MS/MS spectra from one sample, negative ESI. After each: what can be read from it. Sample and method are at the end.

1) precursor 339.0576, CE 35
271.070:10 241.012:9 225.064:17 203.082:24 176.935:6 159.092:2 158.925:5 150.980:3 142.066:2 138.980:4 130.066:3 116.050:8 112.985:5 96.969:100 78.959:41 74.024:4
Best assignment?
Reads as inorganic or metal-containing ion. A better scan would help confirm this. The spectrum may be mixed. Eluted at 325 s.

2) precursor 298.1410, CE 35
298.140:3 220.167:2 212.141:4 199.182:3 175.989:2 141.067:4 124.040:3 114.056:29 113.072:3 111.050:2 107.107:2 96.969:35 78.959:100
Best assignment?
Tentative composition C13H20N3O5-. Another ion of the same compound would help confirm this. Some main peaks are unassigned, so the spectrum may be mixed. The spectrum may be mixed. Eluted at 327 s.

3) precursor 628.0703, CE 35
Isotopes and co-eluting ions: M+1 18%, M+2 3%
628.068:15[C18H24N5O16P2- precursor] 560.116:5 530.092:8[C18H21N5O12P- (loss of H3PO4)] 525.970:5 322.045:18 304.034:6[C9H11N3O7P-] 211.001:55[C5H8O7P-] 192.991:12 174.980:8[C5H4O5P-] 164.041:5 158.925:9 150.042:7[C5H4N5O-] 133.015:5 111.020:85[C4H3N2O2-] 110.036:5[C4H4N3O-] 96.969:64[H2O4P-] 78.959:100[O3P-] 57.059:5
What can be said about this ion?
Likely formula C18H25N5O16P2 ([M-H]-, ion C18H24N5O16P2-). Class: Pyrimidine nucleotides. Eluted at 320 s.
Chance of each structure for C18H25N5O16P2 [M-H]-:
Nc1ccn(C2OC(COP(=O)(O)O)C(OP(=O)(O)OCC3OC(n4ccc(=O)[nH]c4=O)C(O)C3O)C2O)c(=O)n1: 0.27
Nc1ccn(C2OC(COP(=O)(O)OC3C(COP(=O)(O)O)OC(n4ccc(=O)[nH]c4=O)C3O)C(O)C2O)c(=O)n1: 0.19
none of these: 0.54

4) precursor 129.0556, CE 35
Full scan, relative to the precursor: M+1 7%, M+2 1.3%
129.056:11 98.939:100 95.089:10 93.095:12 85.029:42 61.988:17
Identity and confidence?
Tentative composition C6H9O3-. Some main peaks are unassigned, so the spectrum may be mixed. Eluted at 325 s.

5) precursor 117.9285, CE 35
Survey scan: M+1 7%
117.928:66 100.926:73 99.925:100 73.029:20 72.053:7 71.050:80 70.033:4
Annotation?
Reads as inorganic or metal-containing ion. A better scan would help confirm this. Eluted at 318 s.

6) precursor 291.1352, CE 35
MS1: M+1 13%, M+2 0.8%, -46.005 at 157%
186.056:32[C11H8NO2-] 142.066:100[C10H8N-]
Annotation?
Tentative composition C15H19N2O4-. Another ion of the same compound would help confirm this. Eluted at 330 s.

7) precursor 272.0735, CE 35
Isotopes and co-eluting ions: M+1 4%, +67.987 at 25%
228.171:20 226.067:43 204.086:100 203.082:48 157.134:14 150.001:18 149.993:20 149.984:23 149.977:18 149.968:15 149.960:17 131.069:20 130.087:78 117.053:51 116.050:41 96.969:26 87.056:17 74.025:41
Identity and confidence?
Mass differences fit CH2O2 to 226.067. Eluted at 326 s.

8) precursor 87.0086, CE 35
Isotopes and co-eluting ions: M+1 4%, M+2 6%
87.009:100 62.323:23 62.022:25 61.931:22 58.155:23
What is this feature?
Ion formula C3H3O3-; adduct and structure open. Possibly formed in the source. Eluted at 329 s.

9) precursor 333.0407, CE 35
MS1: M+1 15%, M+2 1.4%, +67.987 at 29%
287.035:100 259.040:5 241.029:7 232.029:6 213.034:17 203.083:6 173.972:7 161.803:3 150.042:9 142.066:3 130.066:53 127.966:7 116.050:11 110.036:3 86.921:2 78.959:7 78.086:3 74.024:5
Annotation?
Mass differences fit CH2O2 to 287.035. Eluted at 324 s.

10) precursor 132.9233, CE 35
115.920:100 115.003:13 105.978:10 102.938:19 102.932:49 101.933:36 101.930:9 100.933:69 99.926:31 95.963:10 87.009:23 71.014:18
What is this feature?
Reads as inorganic or metal-containing ion. Eluted at 322 s.

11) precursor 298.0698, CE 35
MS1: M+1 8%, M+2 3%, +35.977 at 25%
298.070:25[C9H17NO8P- precursor] 247.074:3 216.272:3 212.770:3 212.140:13 207.991:3 186.237:3 141.067:12 124.040:12[C6H6NO2-] 114.056:75[C5H8NO2-] 113.072:6 111.056:3 96.969:47[H2O4P-] 88.040:4 86.971:3 78.959:100[O3P-] 58.030:8[C2H4NO-] 55.915:3
Best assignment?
[M-H]- of C9H18NO8P; best candidate, uncertain: O=C(O)C1CCCN1CC(O)C(O)COP(=O)(O)O. Eluted at 324 s.
Chance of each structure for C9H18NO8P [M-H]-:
O=C(O)C1CCCN1CC(O)C(O)COP(=O)(O)O: 0.57
Phosphopantothenic acid, CC(C)(COP(=O)(O)O)C(O)C(=O)NCCC(=O)O: 0.03
none of these: 0.40

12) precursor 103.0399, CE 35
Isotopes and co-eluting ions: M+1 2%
103.040:28[C4H7O3- precursor] 99.821:10 82.570:9 81.776:10 79.563:10 78.220:10 75.834:9 59.014:100[C2H3O2- (loss of C2H4O)] 57.034:20[C3H5O- (loss of CH2O2)] 54.190:9 53.518:10
Which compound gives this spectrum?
Ion formula C4H7O3-; adduct and structure open. Eluted at 320 s.

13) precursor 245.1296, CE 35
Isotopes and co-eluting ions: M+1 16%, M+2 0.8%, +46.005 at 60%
186.056:6[C11H8NO2- (*C(Cc1c[nH]c2ccccc12)C(=O)O)] 142.066:100[C10H8N-] 129.103:2
What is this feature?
[M-H]- of C14H18N2O2, probably Hypaphorine, C[N+](C)(C)C(Cc1c[nH]c2ccccc12)C(=O)O. Eluted at 329 s.
Chance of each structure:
Hypaphorine, C[N+](C)(C)C(Cc1c[nH]c2ccccc12)C(=O)O as [M-H]-: 0.79
3-(1H-indol-3-yl)-2-(propylamino)propanoic acid, CCCNC(Cc1c[nH]c2ccccc12)C(=O)O as [M-H]-: 0.09
none of these: 0.12

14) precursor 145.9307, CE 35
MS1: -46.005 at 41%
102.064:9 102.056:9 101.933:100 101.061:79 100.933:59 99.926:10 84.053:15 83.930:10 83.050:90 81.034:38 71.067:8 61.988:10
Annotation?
Reads as inorganic or metal-containing ion. A better scan would help confirm this. Eluted at 322 s.

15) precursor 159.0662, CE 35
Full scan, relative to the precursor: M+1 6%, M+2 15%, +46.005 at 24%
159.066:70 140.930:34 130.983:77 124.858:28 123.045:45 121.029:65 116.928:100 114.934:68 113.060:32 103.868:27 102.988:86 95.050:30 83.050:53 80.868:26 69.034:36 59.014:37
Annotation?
Tentative composition C7H11O4-. A better scan would help confirm this. Some main peaks are unassigned, so the spectrum may be mixed. Eluted at 322 s.

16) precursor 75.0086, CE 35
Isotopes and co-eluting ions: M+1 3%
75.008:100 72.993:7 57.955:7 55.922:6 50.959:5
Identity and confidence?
Reads as inorganic or metal-containing ion. Eluted at 322 s.

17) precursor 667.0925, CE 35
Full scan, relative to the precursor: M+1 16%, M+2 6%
667.092:10[C19H25N8O15P2- precursor] 569.116:6 488.951:4 403.730:4 362.050:8 344.040:10 322.044:18[C9H13N3O8P-] 272.957:5 232.105:4[C7H14N5O4-] 211.001:42[C5H8O7P-] 174.980:9[C5H4O5P-] 158.925:7 150.042:86[C5H4N5O-] 133.015:11 110.036:4[C4H4N3O-] 97.984:4 96.969:46[H2O4P-] 78.959:100[O3P-]
Identity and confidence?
Tentatively Nc1ccn(C2OC(COP(=O)(O)O)C(OP(=O)(O)OCC3OC(n4cnc5c(=O)[nH]c(N)nc54)C(O)C3O)C2O)c(=O)n1 or a related isomer (C19H26N8O15P2, [M-H]-). Class: Pyrimidine nucleotides. Eluted at 327 s.
Chance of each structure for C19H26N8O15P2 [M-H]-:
Nc1ccn(C2OC(COP(=O)(O)O)C(OP(=O)(O)OCC3OC(n4cnc5c(=O)[nH]c(N)nc54)C(O)C3O)C2O)c(=O)n1: 0.22
Nc1ccn(C2OC(COP(=O)(O)OC3C(COP(=O)(O)O)OC(n4cnc5c(O)nc(N)nc54)C3O)C(O)C2O)c(=O)n1: 0.09
Nc1ccn(C2OC(CO)C(OP(=O)(O)OCC3OC(n4cnc5c(=O)[nH]c(N)nc54)C(O)C3OP(=O)(O)O)C2O)c(=O)n1: 0.07
Nc1ccn(C2OC(COP(=O)(O)OC3C(CO)OC(n4cnc5c(=O)[nH]c(N)nc54)C3O)C(OP(=O)(O)O)C2O)c(=O)n1 (in silico): 0.03
none of these: 0.59

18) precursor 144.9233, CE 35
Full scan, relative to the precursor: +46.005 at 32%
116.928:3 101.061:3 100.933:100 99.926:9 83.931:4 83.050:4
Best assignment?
Reads as inorganic or metal-containing ion. Eluted at 329 s.

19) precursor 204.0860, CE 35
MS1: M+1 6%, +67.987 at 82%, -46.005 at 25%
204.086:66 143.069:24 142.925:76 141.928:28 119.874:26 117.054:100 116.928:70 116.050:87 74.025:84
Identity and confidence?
Ion formula C11H11N2O2-; adduct and structure open. The selected precursor is its M+1 isotope peak. Eluted at 325 s.

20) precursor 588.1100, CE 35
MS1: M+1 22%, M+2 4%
588.110:14[C19H23N7O13P- precursor] 362.051:3 344.039:7 323.029:3 211.001:15 192.990:4[C5H6O6P-] 150.042:100[C5H4N5O-] 133.015:17 111.020:10[C4H3N2O2-] 96.969:7[H2O4P-] 78.959:21[O3P-]
Which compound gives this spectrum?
Likely formula C19H24N7O13P ([M-H]-, ion C19H23N7O13P-). Class: Purine nucleotides. Eluted at 320 s.
Chance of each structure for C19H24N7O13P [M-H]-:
Nc1nc2c(ncn2C2OC(CO)C(OP(=O)(O)OCC3OC(n4ccc(=O)[nH]c4=O)C(O)C3O)C2O)c(=O)[nH]1: 0.30
Nc1nc2c(ncn2C2OC(COP(=O)(O)OC3C(CO)OC(n4ccc(=O)[nH]c4=O)C3O)C(O)C2O)c(=O)[nH]1: 0.09
N=c1nc(O)c2ncn(C3OC(COP(=O)(O)OC4C(O)C(CO)OC4n4ccc(O)nc4=O)C(O)C3O)c2[nH]1: 0.07
none of these: 0.54

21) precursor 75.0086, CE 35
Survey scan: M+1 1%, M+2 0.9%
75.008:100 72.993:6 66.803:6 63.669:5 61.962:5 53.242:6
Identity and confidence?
Ion formula C2H3O3-; adduct and structure open. A better scan would help confirm this. Eluted at 327 s.

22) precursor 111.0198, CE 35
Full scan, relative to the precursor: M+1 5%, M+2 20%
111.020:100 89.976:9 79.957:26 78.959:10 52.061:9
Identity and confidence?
Reads as inorganic or metal-containing ion. Eluted at 326 s.

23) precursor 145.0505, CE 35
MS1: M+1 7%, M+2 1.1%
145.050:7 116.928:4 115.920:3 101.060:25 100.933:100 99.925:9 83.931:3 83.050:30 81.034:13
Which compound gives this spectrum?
Ion formula C6H9O4-; adduct and structure open. Some main peaks are unassigned, so the spectrum may be mixed. Eluted at 321 s.

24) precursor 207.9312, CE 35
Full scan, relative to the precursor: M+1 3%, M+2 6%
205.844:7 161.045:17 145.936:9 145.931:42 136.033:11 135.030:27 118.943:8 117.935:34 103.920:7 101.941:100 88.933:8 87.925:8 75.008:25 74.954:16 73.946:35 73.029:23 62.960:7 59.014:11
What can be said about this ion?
Reads as inorganic or metal-containing ion. Eluted at 329 s.

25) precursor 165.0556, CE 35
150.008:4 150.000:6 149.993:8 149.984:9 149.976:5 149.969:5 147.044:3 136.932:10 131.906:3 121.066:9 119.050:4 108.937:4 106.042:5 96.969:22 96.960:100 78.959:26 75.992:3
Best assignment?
Ion formula C9H9O3-; adduct and structure open. Some main peaks are unassigned, so the spectrum may be mixed. The spectrum may be mixed. Eluted at 319 s.

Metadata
Organism: Homo sapiens
MS platform: Thermo Fusion Tribrid Orbitrap
Study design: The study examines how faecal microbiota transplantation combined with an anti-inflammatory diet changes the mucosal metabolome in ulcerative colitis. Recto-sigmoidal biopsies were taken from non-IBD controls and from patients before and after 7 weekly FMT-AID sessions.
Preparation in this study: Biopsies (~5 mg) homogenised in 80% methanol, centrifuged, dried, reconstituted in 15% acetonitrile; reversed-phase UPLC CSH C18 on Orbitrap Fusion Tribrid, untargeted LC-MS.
Material: colon biopsy
Clinical group: ulcerative colitis
Treatment: before FMT-AID
Sample metadata: factor: Pre-FMT
Study: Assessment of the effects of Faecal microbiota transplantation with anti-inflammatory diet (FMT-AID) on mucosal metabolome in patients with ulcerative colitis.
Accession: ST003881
